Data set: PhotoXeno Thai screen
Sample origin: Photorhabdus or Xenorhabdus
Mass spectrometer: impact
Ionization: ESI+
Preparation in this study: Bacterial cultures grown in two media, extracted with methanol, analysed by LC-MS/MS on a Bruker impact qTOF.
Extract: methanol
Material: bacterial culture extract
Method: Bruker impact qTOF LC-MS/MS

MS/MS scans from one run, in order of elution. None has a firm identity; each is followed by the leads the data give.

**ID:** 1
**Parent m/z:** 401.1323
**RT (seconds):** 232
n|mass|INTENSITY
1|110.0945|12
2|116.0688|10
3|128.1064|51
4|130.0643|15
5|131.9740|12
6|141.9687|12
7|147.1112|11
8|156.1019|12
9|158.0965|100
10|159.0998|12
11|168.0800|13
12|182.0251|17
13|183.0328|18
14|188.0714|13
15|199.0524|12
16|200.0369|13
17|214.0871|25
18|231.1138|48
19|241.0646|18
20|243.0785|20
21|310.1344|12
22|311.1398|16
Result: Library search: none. Formula: undetermined. Small ions: 116.0688 C5H10NO2+.

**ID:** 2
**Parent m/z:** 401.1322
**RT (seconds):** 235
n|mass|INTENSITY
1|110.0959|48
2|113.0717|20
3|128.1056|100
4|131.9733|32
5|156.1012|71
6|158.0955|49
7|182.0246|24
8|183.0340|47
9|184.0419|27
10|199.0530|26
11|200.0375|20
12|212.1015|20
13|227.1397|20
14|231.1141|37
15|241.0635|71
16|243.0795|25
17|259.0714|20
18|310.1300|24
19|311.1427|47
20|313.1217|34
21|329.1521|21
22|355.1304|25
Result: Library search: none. Formula: undetermined. Precursor loses CH2O2 to 355.1304. Small ions: 113.0717 C5H9N2O+.

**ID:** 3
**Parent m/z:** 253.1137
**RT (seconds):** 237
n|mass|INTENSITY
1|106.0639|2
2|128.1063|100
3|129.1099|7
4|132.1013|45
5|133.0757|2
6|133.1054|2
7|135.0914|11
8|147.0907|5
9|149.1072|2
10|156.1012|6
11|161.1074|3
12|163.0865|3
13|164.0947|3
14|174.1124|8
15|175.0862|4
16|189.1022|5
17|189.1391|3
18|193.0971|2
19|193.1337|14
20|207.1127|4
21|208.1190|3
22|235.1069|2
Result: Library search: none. Formula candidates: C12H17N2O4+ 0.56. The first would be C12H16N2O4 as [M+H]+. Under C12H17N2O4+: fragments: 207.1127 C11H15N2O2+, 189.1022 C11H13N2O+, 156.1012 C8H14NO2+, 147.0907 C9H11N2+, 135.0914 C8H11N2+, 132.1013 C6H14NO2+, 128.1063 C7H14NO+.

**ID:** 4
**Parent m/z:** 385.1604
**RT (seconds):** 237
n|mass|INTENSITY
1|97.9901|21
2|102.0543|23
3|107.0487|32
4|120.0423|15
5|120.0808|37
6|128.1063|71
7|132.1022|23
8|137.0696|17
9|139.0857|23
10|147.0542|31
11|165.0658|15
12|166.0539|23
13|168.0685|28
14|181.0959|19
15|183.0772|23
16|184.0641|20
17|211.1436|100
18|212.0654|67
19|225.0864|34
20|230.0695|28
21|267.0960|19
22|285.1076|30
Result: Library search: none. Formula: undetermined. Small ions: 102.0543 C4H8NO2+.

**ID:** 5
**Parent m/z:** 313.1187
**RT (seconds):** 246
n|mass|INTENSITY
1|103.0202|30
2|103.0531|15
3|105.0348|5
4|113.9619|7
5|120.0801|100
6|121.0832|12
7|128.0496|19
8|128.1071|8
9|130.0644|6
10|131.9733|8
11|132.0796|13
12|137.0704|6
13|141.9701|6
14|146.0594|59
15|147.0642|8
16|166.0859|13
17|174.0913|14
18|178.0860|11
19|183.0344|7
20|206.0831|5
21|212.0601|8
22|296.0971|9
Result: Ion C14H21N2O4S+, likely [M+H]+ of C14H20N2O4S; structure open.
Annotated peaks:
206.0831 C8H16NO3S+
178.0860 C10H12NO2+
174.0913 C11H12NO+
166.0859 C9H12NO2+
146.0594 C9H8NO+
137.0704 C7H9N2O+
132.0796 C9H10N+
131.9733 C3H2NO3S+
130.0644 C9H8N+
128.1071 C7H14NO+
128.0496 C9H6N+
120.0801 C8H10N+
113.9619 C3NO2S+
103.0531 C8H7+
103.0202 C4H7OS+
Structure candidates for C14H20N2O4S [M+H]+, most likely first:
CSCC(N)C(O)C(=O)NC(Cc1ccccc1)C(=O)O (in silico) (0.10)
other (0.90)

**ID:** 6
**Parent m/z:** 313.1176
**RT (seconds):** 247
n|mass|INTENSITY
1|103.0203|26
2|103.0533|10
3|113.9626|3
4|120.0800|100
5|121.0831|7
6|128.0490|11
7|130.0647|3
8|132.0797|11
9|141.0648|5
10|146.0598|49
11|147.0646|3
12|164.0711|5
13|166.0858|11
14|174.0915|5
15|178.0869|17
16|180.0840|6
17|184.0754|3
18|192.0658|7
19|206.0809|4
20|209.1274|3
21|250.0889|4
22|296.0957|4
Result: Ion C14H21N2O4S+, likely [M+H]+ of C14H20N2O4S; structure open.
Annotated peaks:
250.0889 C13H16NO2S+ (CH5NO2 lost)
180.0840 C10H14NS+
174.0915 C11H12NO+
166.0858 C9H12NO2+
146.0598 C9H8NO+
141.0648 C6H9N2O2+
132.0797 C9H10N+
128.0490 C9H6N+
120.0800 C8H10N+
103.0533 C8H7+
103.0203 C4H7OS+
Structure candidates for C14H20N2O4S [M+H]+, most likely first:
CSCC(N)C(O)C(=O)NC(Cc1ccccc1)C(=O)O (in silico) (0.10)
other (0.90)

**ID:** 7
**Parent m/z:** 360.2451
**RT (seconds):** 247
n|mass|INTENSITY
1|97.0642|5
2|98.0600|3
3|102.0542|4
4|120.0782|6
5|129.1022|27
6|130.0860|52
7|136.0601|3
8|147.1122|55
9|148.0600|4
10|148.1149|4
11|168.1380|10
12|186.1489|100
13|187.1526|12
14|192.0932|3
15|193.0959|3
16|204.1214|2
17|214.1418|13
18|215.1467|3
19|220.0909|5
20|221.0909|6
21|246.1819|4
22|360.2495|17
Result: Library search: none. Formula candidates: C17H34N3O5+ 0.08.

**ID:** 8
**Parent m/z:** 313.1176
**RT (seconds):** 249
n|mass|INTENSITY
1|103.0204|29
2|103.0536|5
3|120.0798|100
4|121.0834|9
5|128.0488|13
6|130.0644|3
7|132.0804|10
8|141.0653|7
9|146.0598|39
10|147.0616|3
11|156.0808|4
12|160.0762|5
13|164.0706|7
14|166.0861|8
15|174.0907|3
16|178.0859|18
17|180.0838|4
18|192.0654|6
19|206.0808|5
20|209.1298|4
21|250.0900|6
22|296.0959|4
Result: Ion C14H21N2O4S+, likely [M+H]+ of C14H20N2O4S; structure open.
Annotated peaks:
296.0959 C14H18NO4S+ (NH3 lost)
250.0900 C13H16NO2S+ (CH5NO2 lost)
206.0808 C11H12NO3+
192.0654 C10H10NO3+
180.0838 C10H14NS+
178.0859 C10H12NO2+
166.0861 C9H12NO2+
164.0706 C9H10NO2+
146.0598 C9H8NO+
141.0653 C6H9N2O2+
132.0804 C9H10N+
128.0488 C9H6N+
120.0798 C8H10N+
103.0536 C8H7+
103.0204 C4H7OS+
Structure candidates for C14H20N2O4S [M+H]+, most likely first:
CSCC(N)C(O)C(=O)NC(Cc1ccccc1)C(=O)O (in silico) (0.10)
other (0.90)

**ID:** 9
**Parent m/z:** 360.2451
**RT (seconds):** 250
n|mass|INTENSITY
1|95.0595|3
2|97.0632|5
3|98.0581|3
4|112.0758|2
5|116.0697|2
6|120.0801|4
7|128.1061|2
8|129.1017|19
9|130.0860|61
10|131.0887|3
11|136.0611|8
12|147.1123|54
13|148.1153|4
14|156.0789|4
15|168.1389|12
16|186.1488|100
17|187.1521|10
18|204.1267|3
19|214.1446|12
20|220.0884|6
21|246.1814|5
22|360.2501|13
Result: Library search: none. Formula candidates: C17H34N3O5+ 0.11.

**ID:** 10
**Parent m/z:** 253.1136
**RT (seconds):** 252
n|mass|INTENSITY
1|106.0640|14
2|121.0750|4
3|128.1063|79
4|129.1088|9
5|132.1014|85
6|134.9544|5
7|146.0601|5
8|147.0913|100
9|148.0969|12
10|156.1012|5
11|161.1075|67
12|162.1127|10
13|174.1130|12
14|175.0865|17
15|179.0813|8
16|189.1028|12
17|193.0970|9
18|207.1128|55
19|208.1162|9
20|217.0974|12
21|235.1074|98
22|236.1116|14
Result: Ion formula probably C12H17N2O4+. This spectrum alone may not be enough to confirm it.
Annotated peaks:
235.1074 C12H15N2O3+ (H2O lost)
217.0974 C12H13N2O2+ (2 H2O lost)
207.1128 C11H15N2O2+ (CH2O2 lost)
193.0970 C10H13N2O2+ (C2H4O2 lost)
189.1028 C11H13N2O+ (CH2O2 + H2O lost)
179.0813 C9H11N2O2+ (C3H6O2 lost)
175.0865 C10H11N2O+ (C2H6O3 lost)
161.1075 C10H13N2+ (C2H4O4 lost)
156.1012 C8H14NO2+ (C4H3NO2 lost)
147.0913 C9H11N2+
146.0601 C9H8NO+
132.1014 C6H14NO2+
128.1063 C7H14NO+
106.0640 C7H8N+

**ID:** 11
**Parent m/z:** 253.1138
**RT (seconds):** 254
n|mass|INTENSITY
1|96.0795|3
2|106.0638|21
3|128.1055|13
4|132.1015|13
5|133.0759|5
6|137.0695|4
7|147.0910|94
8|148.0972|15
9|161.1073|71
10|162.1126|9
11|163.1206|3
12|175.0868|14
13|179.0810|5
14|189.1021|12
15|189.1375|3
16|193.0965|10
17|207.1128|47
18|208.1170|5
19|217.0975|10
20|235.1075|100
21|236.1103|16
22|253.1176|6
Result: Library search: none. Formula candidates: C12H17N2O4+ 0.10.

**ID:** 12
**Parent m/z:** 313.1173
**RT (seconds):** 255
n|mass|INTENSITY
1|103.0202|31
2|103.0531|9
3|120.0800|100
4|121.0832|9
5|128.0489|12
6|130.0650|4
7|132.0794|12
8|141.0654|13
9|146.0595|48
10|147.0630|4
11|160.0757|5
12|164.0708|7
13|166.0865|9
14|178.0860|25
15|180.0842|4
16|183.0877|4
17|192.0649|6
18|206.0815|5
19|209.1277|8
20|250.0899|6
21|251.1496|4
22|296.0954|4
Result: Ion C14H21N2O4S+, likely [M+H]+ of C14H20N2O4S; structure open.
Annotated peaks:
296.0954 C14H18NO4S+ (NH3 lost)
250.0899 C13H16NO2S+ (CH5NO2 lost)
209.1277 C11H17N2O2+
192.0649 C10H10NO3+
180.0842 C10H14NS+
178.0860 C10H12NO2+
166.0865 C9H12NO2+
164.0708 C9H10NO2+
160.0757 C10H10NO+
146.0595 C9H8NO+
141.0654 C6H9N2O2+
132.0794 C9H10N+
130.0650 C9H8N+
128.0489 C9H6N+
120.0800 C8H10N+
103.0531 C8H7+
103.0202 C4H7OS+
Structure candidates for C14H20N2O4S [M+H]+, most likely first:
CSCC(N)C(O)C(=O)NC(Cc1ccccc1)C(=O)O (in silico) (0.10)
other (0.90)

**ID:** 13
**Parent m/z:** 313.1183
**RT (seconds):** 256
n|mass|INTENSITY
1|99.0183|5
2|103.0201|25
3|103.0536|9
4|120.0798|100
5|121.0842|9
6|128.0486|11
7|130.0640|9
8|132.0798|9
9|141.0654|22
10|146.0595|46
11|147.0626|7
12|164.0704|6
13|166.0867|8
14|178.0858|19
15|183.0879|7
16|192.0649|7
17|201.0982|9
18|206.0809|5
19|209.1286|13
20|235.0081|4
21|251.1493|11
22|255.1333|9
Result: Ion C14H21N2O4S+, likely [M+H]+ of C14H20N2O4S; structure open.
Annotated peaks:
255.1333 C12H19N2O4+ (C2H2S lost)
192.0649 C10H10NO3+
178.0858 C10H12NO2+
166.0867 C9H12NO2+
164.0704 C9H10NO2+
146.0595 C9H8NO+
141.0654 C6H9N2O2+
132.0798 C9H10N+
130.0640 C9H8N+
128.0486 C9H6N+
120.0798 C8H10N+
103.0536 C8H7+
103.0201 C4H7OS+
99.0183 C3H3N2O2+
Structure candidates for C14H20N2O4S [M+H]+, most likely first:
CSCC(N)C(O)C(=O)NC(Cc1ccccc1)C(=O)O (in silico) (0.10)
other (0.90)

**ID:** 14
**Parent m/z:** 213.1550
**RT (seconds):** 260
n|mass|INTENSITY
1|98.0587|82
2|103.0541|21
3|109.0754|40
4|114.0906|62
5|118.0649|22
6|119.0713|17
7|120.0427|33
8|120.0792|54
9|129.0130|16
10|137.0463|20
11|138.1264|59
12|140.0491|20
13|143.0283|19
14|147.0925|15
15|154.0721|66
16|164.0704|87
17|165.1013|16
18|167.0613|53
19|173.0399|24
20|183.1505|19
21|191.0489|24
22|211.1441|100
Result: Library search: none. Formula: undetermined.

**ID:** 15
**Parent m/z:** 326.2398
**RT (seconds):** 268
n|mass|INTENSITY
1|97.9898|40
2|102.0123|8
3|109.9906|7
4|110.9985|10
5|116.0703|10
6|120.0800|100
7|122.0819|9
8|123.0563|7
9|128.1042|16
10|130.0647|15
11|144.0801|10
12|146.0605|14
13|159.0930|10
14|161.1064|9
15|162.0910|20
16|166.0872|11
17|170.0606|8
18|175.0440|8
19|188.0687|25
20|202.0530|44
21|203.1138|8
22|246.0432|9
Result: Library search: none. Formula: undetermined. Small ions: 116.0703 C5H10NO2+.

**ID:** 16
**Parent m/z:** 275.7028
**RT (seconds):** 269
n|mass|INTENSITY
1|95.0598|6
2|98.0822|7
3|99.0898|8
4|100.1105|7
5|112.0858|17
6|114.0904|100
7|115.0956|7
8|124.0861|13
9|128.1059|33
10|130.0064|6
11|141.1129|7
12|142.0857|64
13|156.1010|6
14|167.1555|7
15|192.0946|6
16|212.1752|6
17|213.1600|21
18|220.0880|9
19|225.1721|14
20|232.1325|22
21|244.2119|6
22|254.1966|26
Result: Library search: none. Formula: undetermined.

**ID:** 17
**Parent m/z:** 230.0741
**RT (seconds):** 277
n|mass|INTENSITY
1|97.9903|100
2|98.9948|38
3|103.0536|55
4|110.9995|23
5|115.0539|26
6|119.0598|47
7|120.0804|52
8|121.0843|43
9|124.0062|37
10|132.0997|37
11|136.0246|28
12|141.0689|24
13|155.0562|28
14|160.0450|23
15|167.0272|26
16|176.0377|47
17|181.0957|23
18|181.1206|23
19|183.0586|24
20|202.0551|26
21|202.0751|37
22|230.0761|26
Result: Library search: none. Formula: undetermined. Precursor loses H3PO4 to 132.0997.

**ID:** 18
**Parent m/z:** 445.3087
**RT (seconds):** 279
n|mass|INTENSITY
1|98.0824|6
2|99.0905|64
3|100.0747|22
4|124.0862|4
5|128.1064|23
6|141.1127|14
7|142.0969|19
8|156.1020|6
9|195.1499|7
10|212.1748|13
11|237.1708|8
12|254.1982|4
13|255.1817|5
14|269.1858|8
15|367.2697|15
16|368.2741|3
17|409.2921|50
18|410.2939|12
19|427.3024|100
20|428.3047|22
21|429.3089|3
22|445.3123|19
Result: Ion formula probably C20H41N6O5+. Another ion of the same compound would help confirm this.
Annotated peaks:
445.3123 precursor
427.3024 C20H39N6O4+ (H2O lost)
409.2921 C20H37N6O3+ (2 H2O lost)
367.2697 C19H35N4O3+ (CH6N2O2 lost)
212.1748 C11H22N3O+
195.1499 C11H19N2O+
156.1020 C8H14NO2+
142.0969 C6H12N3O+
141.1127 C6H13N4+
128.1064 C7H14NO+
124.0862 C6H10N3+
100.0747 C5H10NO+
99.0905 C5H11N2+

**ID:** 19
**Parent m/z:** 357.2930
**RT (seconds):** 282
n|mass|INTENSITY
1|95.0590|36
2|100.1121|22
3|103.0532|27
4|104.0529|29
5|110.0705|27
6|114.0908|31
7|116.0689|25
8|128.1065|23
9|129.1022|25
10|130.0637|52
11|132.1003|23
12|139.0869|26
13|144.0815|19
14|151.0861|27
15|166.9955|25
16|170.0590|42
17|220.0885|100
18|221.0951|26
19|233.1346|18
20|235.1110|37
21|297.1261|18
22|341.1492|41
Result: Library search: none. Formula: undetermined. Small ions: 116.0689 C5H10NO2+, 100.1121 C6H14N+.

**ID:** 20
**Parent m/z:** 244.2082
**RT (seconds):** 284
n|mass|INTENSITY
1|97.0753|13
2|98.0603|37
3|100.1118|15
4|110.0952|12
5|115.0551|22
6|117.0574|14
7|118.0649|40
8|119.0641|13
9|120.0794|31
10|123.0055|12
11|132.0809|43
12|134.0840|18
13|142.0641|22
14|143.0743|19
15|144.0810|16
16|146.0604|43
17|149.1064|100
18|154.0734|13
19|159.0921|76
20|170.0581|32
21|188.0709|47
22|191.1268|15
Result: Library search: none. Formula: undetermined. Small ions: 100.1118 C6H14N+.

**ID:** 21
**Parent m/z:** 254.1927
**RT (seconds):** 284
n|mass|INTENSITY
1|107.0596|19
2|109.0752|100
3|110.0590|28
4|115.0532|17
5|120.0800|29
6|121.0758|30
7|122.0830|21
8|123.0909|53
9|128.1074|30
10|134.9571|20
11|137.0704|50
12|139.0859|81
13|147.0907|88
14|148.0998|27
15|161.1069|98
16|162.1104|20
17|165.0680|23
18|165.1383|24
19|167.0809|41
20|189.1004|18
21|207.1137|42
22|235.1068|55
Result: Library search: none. Formula: undetermined.

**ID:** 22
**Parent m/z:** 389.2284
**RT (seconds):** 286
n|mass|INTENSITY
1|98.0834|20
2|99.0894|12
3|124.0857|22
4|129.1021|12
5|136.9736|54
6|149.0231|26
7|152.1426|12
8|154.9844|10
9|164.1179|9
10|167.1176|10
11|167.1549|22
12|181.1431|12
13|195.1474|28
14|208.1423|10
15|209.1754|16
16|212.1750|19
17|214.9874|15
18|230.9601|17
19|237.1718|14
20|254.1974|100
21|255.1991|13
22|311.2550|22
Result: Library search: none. Formula: undetermined. Small ions: 167.1549 C10H19N2+, 99.0894 C5H11N2+.
